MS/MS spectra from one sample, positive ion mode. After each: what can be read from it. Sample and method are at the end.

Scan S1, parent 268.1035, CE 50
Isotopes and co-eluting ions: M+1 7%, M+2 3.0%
strong (>30%): 136.062 [C5H6N5+]
medium (5-30%): 133.904 148.555
The ion is C10H14N5O4+. This scan alone may not settle the call. Confidence 0.96. RT = 10.5 min.
Candidates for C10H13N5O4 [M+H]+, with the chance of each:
- 2-(hydroxymethyl)-5-(2-imino-1H-purin-9-yl)oxolane-3,4-diol, N=c1nc2c(c[nH]1)ncn2C1OC(CO)C(O)C1O 0.14
- Adenosine, Nc1ncnc2c1ncn2C1OC(CO)C(O)C1O 0.05
- 2-(6-aminopurin-9-yl)oxane-3,4,5-triol, Nc1ncnc2c1ncn2C1OCC(O)C(O)C1O 0.04
- not listed 0.77

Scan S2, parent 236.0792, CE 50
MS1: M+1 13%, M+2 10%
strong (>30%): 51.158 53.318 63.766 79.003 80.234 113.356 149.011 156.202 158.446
The ion is C9H15KN3O2+. Another ion of the same compound would help confirm this. Much of the strong signal is not assigned to this ion. RT = 10.5 min

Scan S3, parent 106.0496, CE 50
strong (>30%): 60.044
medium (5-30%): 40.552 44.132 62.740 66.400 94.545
The ion is C3H8NO3+. This scan alone may not settle the call. Much of the strong signal is not assigned to this ion. RT = 10.4 min

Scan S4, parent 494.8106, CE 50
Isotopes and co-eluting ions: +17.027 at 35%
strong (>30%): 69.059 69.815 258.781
Likely inorganic or metal-containing ion. This scan alone may not settle the call. Confidence 0.78. RT = 10.4 min

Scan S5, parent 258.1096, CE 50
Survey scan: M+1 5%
strong (>30%): 86.096 [C5H12N+] 104.107 [C5H14NO+] 175.638 206.748
The ion is C8H21NO6P+. This scan alone may not settle the call. Confidence 0.97. RT = 10.5 min

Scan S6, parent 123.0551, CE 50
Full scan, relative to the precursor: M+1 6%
strong (>30%): 123.055 [precursor]
medium (5-30%): 44.263 76.094 80.050 [C5H6N+ (HNCO lost)] 94.227
C6H7N2O+; most likely C6H6N2O as [M+H]+. No structure assigned. This scan alone may not settle the call. Confidence 0.79. RT = 10.4 min.
Candidates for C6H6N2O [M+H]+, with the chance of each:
- Nicotinamide, NC(=O)c1cccnc1 0.39
- 4H-pyrrolo[1,2-e][1,2,5]oxadiazine, C1=NOc2cccn2C1 0.15
- Isonicotinamide, NC(=O)c1ccncc1 0.09
- not listed 0.37

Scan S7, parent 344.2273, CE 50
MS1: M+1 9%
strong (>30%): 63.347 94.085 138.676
Ion formula probably C14H34NO8+. This scan alone may not settle the call. Much of the strong signal is not assigned to this ion. RT = 10.5 min

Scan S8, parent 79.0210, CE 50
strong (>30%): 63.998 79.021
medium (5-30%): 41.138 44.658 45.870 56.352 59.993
The ion is C2H7OS+. RT = 10.4 min

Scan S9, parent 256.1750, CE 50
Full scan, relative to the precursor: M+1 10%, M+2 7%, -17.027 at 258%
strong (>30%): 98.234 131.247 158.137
Ion formula probably C10H26NO6+. Another ion of the same compound would help confirm this. Much of the strong signal is not assigned to this ion. RT = 10.5 min

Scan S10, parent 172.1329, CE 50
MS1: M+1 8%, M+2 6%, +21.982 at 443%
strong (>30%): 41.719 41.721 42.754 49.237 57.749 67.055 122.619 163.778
The ion is C9H18NO2+. This scan alone may not settle the call. Much of the strong signal is not assigned to this ion. RT = 10.5 min

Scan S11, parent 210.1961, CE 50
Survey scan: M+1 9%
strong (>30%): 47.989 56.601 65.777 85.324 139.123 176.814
Ion formula probably C12H24N3+. Much of the strong signal is not assigned to this ion. RT = 10.5 min

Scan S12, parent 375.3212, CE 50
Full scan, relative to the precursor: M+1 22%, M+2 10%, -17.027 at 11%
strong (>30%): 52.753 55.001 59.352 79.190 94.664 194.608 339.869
Ion formula probably C20H43N2O4+. This scan alone may not settle the call. Much of the strong signal is not assigned to this ion. RT = 10.4 min

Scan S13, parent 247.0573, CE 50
strong (>30%): 98.984 [H4O4P+]
medium (5-30%): 102.117 120.045 144.993
C6H16O8P+; most likely C6H15O8P as [M+H]+. No structure assigned. Confidence 0.77. The spectrum may be mixed. RT = 10.5 min.
Candidates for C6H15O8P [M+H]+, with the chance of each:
- glycero-3-phospho-(1'-glycerol), O=P(O)(OCC(O)CO)OCC(O)CO 0.47
- O=P(O)(OCC(O)CO)OC(CO)CO 0.07
- not listed 0.46

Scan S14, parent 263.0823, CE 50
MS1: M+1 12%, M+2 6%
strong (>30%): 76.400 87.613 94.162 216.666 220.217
Ion formula probably C8H20KN2O3S+. Another ion of the same compound would help confirm this. Much of the strong signal is not assigned to this ion. RT = 10.4 min

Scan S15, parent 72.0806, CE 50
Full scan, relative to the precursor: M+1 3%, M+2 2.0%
strong (>30%): 72.081 [precursor]
medium (5-30%): 44.049 [C2H6N+ (C2H4 lost)] 55.054 [C4H7+ (NH3 lost)]
weak (<5%): 43.554 60.009
C4H10N+; most likely C4H9N as [M+H]+. No structure assigned. Confidence 0.87. RT = 10.5 min.
Candidates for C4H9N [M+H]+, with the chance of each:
- Pyrrolidine, C1CCNC1 0.18
- not listed 0.82

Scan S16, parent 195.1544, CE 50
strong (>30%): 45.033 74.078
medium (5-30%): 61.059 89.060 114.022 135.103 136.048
No annotation. The spectrum may be mixed. RT = 10.4 min

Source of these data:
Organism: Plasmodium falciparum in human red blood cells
Instrument: Thermo Orbitrap Exploris 240
Material: red blood cells
Health: infected
Strain: PfD7-GFP
Time: 12 h
Dose: 41 µM
This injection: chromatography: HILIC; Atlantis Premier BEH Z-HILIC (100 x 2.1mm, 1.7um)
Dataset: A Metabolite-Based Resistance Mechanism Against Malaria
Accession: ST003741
